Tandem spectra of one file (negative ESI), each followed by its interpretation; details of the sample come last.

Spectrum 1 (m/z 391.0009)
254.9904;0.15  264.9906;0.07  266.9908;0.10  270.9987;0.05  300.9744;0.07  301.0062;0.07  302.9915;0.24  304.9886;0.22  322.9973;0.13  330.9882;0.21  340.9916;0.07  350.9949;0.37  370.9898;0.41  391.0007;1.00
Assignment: Reads as metal adduct ion. The spectrum may be mixed. Retention 7.0 min. CE 40.

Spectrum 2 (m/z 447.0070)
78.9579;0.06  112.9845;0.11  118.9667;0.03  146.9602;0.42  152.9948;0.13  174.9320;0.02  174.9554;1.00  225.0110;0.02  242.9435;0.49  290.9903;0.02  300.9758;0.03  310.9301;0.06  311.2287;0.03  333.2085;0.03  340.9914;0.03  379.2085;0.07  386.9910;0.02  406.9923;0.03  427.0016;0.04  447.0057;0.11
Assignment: Reads as inorganic or metal-containing ion. The spectrum may be mixed. Retention 7.0 min. CE 40.

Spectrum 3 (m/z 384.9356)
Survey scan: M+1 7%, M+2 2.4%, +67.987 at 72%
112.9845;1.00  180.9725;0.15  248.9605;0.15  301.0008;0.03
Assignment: Likely salt cluster ion: C6O6F9Na2-. Retention 7.1 min. CE 40.

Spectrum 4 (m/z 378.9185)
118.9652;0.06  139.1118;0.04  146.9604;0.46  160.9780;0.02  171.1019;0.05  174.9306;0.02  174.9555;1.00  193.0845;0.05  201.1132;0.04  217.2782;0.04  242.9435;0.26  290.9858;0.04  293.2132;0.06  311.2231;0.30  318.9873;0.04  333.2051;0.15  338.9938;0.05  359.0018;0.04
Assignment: Reads as inorganic or metal-containing ion. The spectrum may be mixed. Retention 7.0 min. CE 40.

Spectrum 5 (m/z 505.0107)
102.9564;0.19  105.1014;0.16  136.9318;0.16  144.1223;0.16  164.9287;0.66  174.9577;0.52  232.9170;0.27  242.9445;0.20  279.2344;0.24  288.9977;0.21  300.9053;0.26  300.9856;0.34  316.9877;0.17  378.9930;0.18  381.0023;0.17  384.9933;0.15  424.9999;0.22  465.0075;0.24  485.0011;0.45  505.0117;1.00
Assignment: Reads as inorganic or metal-containing ion. This scan alone may not settle the call. The spectrum may be mixed. Retention 7.0 min. CE 40.

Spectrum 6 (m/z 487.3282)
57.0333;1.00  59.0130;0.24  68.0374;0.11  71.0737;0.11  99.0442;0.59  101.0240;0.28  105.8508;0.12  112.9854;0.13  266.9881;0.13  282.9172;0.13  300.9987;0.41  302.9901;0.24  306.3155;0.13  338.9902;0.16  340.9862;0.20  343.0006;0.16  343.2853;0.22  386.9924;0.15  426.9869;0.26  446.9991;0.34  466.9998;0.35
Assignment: Formula: undetermined. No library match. The spectrum may be mixed. Retention 7.1 min. CE 40.

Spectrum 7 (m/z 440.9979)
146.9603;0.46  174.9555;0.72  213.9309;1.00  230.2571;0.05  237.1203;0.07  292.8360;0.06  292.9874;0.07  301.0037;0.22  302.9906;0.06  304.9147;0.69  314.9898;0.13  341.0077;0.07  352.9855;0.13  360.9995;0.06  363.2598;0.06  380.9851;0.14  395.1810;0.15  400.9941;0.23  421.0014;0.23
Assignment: Reads as inorganic or metal-containing ion. This scan alone may not settle the call. The spectrum may be mixed. Retention 7.0 min. CE 40.

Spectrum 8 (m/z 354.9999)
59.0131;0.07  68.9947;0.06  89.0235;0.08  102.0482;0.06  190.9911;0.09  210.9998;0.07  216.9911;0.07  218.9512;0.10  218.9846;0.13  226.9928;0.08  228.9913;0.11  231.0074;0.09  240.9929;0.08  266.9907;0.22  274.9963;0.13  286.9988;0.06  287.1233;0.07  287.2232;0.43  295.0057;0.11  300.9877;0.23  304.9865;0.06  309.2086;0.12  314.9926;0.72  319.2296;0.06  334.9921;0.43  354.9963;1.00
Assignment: Neutral losses: HF to 334.9921. Formula: undetermined. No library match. The spectrum may be mixed. Retention 7.1 min. CE 40.

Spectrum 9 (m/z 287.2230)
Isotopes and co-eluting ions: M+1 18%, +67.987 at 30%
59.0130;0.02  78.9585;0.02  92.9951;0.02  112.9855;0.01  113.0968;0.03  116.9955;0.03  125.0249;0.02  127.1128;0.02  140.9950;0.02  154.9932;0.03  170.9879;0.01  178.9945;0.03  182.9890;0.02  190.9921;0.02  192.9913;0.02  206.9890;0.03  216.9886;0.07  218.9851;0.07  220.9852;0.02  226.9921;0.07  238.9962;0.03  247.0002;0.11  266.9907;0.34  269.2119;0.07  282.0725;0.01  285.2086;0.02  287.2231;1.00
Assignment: Formula: undetermined. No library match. Retention 7.0 min. CE 40.

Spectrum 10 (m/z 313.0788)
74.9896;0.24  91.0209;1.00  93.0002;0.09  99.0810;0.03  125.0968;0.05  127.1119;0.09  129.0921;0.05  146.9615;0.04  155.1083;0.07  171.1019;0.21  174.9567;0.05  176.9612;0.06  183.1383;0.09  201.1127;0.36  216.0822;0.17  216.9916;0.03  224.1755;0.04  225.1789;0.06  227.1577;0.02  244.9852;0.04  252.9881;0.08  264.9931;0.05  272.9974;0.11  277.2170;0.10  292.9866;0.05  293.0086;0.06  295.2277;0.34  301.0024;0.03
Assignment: Best ion formula, uncertain: C11H13N4O7-. The call may need more than this one scan. The spectrum may be mixed. Retention 7.1 min. CE 40.

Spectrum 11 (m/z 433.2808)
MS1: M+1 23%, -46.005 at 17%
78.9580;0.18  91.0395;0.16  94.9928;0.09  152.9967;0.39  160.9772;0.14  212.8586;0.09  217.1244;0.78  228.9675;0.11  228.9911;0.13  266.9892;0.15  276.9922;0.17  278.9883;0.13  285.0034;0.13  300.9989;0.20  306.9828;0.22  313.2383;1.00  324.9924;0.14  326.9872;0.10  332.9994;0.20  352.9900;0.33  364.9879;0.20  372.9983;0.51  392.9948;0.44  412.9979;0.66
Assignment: Best ion formula, uncertain: C22H41O8-. Some main peaks are unassigned, so the spectrum may be mixed. Retention 7.0 min. CE 40.

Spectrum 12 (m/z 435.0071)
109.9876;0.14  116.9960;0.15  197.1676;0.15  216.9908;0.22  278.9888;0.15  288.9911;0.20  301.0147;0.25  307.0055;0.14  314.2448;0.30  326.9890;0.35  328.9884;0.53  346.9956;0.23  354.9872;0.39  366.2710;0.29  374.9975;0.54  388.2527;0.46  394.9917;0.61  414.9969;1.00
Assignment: Best ion formula, uncertain: C14H10F7N2O2S2-. This scan alone may not settle the call. The spectrum may be mixed. Retention 7.0 min. CE 40.

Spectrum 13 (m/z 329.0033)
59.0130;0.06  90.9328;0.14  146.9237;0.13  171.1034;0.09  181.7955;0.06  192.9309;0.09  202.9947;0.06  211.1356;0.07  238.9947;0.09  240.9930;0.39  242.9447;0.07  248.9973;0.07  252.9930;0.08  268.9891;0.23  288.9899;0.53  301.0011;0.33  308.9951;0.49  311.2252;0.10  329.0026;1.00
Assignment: Neutral losses: HF to 308.9951. Formula: undetermined. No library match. The spectrum may be mixed. Retention 7.0 min. CE 40.

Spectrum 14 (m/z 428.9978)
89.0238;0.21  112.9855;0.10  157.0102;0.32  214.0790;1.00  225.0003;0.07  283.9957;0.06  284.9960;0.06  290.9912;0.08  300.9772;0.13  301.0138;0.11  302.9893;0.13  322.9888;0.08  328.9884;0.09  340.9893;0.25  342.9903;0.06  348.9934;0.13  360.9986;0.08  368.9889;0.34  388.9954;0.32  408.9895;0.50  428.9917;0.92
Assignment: Neutral losses: HF to 408.9895. Formula: undetermined. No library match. The spectrum may be mixed. Retention 7.0 min. CE 40.

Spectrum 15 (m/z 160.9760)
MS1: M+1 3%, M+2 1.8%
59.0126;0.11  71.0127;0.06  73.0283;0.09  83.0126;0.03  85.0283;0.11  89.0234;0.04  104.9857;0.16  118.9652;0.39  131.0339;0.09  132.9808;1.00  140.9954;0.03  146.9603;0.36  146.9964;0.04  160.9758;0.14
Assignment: Neutral losses: CO to 132.9808, C2H2O to 118.9652. Formula: undetermined. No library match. Retention 7.1 min. CE 40.

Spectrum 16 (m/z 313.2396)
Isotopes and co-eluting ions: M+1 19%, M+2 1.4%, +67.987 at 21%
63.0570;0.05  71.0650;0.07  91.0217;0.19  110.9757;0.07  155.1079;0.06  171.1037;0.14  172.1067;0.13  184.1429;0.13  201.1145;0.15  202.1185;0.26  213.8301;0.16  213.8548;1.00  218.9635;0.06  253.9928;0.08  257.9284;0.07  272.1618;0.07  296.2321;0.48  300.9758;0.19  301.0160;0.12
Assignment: Best ion formula, uncertain: C18H33O4-. This scan alone may not settle the call. Some main peaks are unassigned, so the spectrum may be mixed. Retention 7.0 min. CE 40.

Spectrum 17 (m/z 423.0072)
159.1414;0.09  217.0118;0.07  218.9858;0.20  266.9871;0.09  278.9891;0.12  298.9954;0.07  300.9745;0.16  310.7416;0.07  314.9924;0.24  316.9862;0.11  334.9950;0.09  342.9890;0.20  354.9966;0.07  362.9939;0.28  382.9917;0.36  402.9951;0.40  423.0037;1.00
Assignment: Reads as inorganic or metal-containing ion. This scan alone may not settle the call. The spectrum may be mixed. Retention 7.0 min. CE 40.

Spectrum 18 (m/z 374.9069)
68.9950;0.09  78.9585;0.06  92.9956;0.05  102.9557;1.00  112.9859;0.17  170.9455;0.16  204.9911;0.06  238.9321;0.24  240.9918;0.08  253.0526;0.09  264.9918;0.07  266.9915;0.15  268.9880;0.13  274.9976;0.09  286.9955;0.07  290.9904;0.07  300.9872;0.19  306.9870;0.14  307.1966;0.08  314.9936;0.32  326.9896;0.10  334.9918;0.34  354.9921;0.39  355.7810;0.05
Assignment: Likely salt cluster ion: C5H5O10ClNa5-. The spectrum may be mixed. Retention 7.0 min. CE 40.

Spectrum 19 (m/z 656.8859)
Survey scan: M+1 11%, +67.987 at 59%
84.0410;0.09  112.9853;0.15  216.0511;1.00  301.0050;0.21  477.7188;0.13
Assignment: Reads as inorganic or metal-containing ion. This scan alone may not settle the call. Retention 7.0 min. CE 40.

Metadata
Source: Triticum aestivum
Acquired on: Thermo Q Exactive HF-X Orbitrap
Strain: Zhoumai 22
Method: negative polarity, C18
Extract: 80% methanol
Material: grain
Run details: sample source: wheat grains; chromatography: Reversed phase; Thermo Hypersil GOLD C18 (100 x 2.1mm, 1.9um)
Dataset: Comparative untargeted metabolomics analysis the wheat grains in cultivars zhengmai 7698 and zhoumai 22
